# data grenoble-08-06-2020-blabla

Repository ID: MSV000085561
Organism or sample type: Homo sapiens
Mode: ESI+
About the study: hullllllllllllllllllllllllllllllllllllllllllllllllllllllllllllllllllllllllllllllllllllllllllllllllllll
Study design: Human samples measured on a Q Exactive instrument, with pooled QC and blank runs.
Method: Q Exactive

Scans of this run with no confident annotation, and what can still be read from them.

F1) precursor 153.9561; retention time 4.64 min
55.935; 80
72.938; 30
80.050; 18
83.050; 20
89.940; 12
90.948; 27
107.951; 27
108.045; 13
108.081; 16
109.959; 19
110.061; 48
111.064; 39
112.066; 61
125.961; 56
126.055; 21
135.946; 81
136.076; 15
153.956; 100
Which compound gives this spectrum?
Probably not a sample metabolite as such: iron adduct ion, FeCH6O5+.

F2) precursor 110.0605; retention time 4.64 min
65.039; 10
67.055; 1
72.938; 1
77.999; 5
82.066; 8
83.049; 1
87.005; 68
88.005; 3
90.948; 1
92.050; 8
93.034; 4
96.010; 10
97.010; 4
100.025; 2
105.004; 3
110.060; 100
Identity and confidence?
Likely formula C6H7NO ([M+H]+, ion C6H8NO+).

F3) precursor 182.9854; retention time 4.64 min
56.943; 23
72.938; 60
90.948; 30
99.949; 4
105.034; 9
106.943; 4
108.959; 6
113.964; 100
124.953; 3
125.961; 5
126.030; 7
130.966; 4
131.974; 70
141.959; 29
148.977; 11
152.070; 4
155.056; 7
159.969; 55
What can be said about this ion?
Reads as inorganic or metal-containing ion.

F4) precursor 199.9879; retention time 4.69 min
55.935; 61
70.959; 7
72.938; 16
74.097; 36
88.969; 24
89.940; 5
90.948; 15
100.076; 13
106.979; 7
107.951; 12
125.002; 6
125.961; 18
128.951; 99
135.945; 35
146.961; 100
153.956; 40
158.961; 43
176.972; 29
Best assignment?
Reads as inorganic or metal-containing ion.

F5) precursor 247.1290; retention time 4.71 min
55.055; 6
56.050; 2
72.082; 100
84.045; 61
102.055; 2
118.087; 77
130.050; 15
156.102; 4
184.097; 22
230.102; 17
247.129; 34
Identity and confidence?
[M+H]+ of C10H18N2O5, probably gamma-glutamylvaline, CC(C)C(NC(=O)CCC(N)C(=O)O)C(=O)O. Class: Carboxylic acids and derivatives.
Ranked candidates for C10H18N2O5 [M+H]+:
gamma-glutamylvaline, CC(C)C(NC(=O)CCC(N)C(=O)O)C(=O)O 71%
2-amino-5-[[(1S)-1-carboxybutyl]amino]-5-oxopentanoic acid, CCCC(NC(=O)CCC(N)C(=O)O)C(=O)O 4%
other 25%
Fragment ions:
55.055: C4H7+
72.082: C4H10N+ valine immonium
84.045: C4H6NO+
118.087: C5H12NO2+ from *NC(C(=O)O)C(C)C
130.050: C5H8NO3+ from *C(=O)CCC(N)C(=O)O
156.102: C8H14NO2+ (C2H5NO3 lost)
184.097: C9H14NO3+ (CH5NO2 lost)
230.102: C10H16NO5+ (NH3 lost)
247.129: C10H19N2O5+ precursor

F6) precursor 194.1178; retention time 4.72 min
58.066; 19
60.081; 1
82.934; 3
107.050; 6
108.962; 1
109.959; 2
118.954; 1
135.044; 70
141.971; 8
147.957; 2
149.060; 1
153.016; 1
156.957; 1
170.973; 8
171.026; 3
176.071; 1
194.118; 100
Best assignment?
[M]+ of C11H16NO2; best candidate, uncertain: (4-carboxyphenyl)methyl-trimethylazanium, C[N+](C)(C)Cc1ccc(C(=O)O)cc1.
Ranked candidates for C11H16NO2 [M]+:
(4-carboxyphenyl)methyl-trimethylazanium, C[N+](C)(C)Cc1ccc(C(=O)O)cc1 56%
(3-carboxyphenyl)methyl-trimethylazanium, C[N+](C)(C)Cc1cccc(C(=O)O)c1 6%
other 38%
Fragment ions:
58.066: C3H8N+
107.050: C7H7O+ (C4H9NO lost)
135.044: C8H7O2+ (C3H9N lost)
194.118: C11H16NO2+ precursor

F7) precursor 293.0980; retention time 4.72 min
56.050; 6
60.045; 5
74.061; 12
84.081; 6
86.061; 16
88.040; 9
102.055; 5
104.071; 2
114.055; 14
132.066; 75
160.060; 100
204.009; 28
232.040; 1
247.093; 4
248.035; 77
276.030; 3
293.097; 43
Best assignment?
[M+H]+ of C10H16N2O8, probably EDTA, O=C(O)CN(CCN(CC(=O)O)CC(=O)O)CC(=O)O.
Ranked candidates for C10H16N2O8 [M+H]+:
EDTA, O=C(O)CN(CCN(CC(=O)O)CC(=O)O)CC(=O)O 82%
O=CC(O)N(CCN(CC(=O)O)CC(=O)O)CC(=O)O 3%
other 15%
Fragment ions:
56.050: C3H6N+
60.045: C2H6NO+
74.061: C3H8NO+
84.081: C5H10N+
86.061: C4H8NO+
88.040: C3H6NO2+
102.055: C4H8NO2+
114.055: C5H8NO2+
132.066: C5H10NO3+
160.060: C6H10NO4+ from *CCN(CC(=O)O)CC(=O)O
293.097: C10H17N2O8+ precursor

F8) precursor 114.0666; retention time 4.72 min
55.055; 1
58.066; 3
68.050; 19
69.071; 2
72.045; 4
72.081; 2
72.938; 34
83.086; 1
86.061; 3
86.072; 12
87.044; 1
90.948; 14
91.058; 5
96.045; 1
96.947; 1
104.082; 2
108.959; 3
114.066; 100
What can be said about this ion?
Tentative composition C4H8N3O+.

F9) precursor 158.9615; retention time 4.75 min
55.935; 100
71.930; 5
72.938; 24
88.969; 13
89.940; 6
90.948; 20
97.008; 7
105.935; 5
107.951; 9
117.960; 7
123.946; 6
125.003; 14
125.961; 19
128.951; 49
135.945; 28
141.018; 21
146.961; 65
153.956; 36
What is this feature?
Reads as inorganic or metal-containing ion.

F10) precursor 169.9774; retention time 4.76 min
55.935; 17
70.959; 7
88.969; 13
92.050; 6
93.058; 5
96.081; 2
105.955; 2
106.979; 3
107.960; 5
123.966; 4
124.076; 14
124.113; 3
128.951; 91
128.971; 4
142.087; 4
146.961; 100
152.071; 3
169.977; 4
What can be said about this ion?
Reads as inorganic or metal-containing ion.

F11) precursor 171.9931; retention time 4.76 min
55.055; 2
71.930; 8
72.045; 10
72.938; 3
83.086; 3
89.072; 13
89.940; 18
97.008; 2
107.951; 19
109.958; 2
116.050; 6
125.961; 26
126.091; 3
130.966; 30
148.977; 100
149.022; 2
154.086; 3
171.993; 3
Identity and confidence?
Reads as inorganic or metal-containing ion.

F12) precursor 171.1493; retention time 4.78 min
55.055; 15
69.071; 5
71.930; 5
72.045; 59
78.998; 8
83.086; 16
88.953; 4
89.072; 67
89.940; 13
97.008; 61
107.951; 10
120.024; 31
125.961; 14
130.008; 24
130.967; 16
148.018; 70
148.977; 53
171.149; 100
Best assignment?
Likely formula C9H18N2O ([M+H]+, ion C9H19N2O+). Much of the strong signal is not assigned to this ion.

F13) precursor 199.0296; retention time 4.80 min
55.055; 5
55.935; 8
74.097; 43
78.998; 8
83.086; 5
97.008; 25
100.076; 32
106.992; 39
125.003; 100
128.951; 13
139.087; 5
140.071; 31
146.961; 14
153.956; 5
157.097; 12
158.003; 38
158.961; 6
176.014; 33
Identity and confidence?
No formula scored well. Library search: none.

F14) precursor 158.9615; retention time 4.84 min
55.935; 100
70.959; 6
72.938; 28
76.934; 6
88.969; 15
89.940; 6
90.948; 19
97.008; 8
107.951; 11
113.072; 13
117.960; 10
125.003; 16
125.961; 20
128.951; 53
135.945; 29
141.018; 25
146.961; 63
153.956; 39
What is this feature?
Reads as inorganic or metal-containing ion.

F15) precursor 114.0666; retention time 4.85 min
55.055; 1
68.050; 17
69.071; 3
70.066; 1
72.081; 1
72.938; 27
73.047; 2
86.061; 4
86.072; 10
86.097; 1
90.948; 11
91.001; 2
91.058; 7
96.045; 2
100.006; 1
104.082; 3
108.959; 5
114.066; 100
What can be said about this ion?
Tentative composition C4H8N3O+.
